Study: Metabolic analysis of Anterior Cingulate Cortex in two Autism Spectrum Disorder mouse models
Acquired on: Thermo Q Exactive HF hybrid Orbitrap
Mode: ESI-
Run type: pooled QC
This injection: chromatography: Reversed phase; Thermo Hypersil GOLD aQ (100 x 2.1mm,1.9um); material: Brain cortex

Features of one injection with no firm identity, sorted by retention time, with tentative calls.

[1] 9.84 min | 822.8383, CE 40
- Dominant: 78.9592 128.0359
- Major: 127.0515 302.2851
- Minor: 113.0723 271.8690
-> No confident match or formula. The spectrum may be mixed.

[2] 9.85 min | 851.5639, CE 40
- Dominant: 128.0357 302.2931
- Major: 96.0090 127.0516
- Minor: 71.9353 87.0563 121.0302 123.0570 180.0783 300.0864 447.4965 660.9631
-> No confident match or formula. The spectrum may be mixed.

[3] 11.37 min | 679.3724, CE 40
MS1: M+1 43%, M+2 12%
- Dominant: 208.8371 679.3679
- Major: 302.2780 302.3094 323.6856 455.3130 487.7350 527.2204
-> Tentative composition C36H55O12-. This scan alone may not settle the call. Much of the strong signal is not assigned to this ion.

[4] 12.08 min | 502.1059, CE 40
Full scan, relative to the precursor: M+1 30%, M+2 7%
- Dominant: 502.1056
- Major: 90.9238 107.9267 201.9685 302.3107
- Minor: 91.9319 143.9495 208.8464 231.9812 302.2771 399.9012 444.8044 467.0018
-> Reads as inorganic or metal-containing ion.

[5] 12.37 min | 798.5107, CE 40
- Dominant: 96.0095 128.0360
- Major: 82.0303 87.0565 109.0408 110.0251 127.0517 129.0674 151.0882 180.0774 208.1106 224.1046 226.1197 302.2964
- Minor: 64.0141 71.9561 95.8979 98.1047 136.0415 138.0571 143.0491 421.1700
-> Unassigned. The spectrum may be mixed.

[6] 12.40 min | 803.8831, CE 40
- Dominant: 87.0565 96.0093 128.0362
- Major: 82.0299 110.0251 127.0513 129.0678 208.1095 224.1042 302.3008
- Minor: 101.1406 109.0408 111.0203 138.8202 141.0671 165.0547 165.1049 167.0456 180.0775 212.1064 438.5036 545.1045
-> No annotation. The spectrum may be mixed.

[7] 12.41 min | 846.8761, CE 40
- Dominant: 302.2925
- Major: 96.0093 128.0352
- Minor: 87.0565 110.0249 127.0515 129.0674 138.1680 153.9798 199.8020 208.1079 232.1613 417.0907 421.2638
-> Unknown. The spectrum may be mixed.

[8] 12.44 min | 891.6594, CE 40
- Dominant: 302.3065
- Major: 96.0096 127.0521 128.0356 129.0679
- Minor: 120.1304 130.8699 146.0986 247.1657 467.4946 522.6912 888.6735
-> Unassigned. The spectrum may be mixed.

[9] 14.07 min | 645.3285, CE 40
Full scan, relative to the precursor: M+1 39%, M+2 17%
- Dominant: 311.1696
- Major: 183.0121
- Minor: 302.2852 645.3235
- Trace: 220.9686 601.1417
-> Ranked ion formulas (unconfirmed): C29H50N4O10P- (score 0.08, explains 89%).

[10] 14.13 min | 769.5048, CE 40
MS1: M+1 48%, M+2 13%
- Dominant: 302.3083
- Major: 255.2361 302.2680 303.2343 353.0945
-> Tentative composition C42H74O10P-.

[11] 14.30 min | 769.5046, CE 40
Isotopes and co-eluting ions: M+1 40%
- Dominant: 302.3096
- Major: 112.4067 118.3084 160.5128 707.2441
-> Tentative composition C42H74O10P-. This scan alone may not settle the call. Much of the strong signal is not assigned to this ion.

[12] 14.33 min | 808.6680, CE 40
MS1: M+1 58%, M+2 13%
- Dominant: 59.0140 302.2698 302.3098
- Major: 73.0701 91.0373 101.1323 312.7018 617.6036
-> Tentative composition C48H90NO8-.

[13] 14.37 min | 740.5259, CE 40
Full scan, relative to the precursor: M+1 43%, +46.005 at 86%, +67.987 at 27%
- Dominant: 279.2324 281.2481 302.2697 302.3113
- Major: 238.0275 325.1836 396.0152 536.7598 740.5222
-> Ion C41H75NO8P-, likely [M-H]- of C41H76NO8P; structure open.

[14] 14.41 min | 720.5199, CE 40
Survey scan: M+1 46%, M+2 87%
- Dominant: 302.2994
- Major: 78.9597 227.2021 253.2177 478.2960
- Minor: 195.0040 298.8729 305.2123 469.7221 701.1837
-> Tentative composition C38H75NO9P-.
Assigned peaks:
78.9597: O3P-
227.2021: C14H27O2-
253.2177: C16H29O2-
305.2123: C19H29O3-
478.2960: C23H45NO7P-

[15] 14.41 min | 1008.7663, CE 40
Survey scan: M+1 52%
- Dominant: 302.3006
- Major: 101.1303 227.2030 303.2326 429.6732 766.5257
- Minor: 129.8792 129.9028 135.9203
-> Tentative composition C58H107NO10P-.

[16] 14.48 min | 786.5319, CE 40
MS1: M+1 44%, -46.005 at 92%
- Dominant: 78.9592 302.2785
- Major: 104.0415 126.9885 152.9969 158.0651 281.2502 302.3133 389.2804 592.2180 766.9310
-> Ion formula C42H77NO10P-; adduct and structure open.

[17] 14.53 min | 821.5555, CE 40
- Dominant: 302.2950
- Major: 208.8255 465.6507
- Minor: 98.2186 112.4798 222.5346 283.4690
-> Tentative composition C46H79NO9P-. What was isolated is the M+1 isotope of that ion.

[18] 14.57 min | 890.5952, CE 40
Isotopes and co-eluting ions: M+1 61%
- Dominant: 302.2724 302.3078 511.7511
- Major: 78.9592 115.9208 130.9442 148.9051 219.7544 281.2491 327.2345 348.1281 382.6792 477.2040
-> Ion formula C50H85NO10P-; adduct and structure open. This scan alone may not settle the call.

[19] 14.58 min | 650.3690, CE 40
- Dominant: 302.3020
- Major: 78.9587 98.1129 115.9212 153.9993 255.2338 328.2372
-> Tentative composition C31H57NO11P-. Another ion of the same compound would help confirm this. Much of the strong signal is not assigned to this ion. The spectrum may be mixed.

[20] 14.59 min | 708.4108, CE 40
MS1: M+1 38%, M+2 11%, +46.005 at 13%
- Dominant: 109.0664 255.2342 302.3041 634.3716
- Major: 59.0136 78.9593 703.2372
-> Tentative composition C34H63NO12P-.
Assigned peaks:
59.0136: C2H3O2-
78.9593: O3P-
109.0664: C7H9O-
255.2342: C16H31O2-

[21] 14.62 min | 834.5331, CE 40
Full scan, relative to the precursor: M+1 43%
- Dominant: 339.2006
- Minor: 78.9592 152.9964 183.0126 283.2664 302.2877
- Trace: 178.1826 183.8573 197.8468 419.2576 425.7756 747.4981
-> Ion C46H77NO10P-, likely [M-H]- of C46H78NO10P; structure open. This scan alone may not settle the call.
Assigned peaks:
78.9592: O3P-
152.9964: C3H6O5P-
339.2006: C25H25N-•
419.2576: C21H40O6P-
747.4981: C43H72O8P- (loss of C3H5NO2)

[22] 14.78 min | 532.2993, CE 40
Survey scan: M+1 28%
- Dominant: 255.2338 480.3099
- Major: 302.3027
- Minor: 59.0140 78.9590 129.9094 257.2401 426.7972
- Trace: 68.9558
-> Tentative composition C24H50ClNO7P-. What was isolated is the M+2 isotope of that ion.
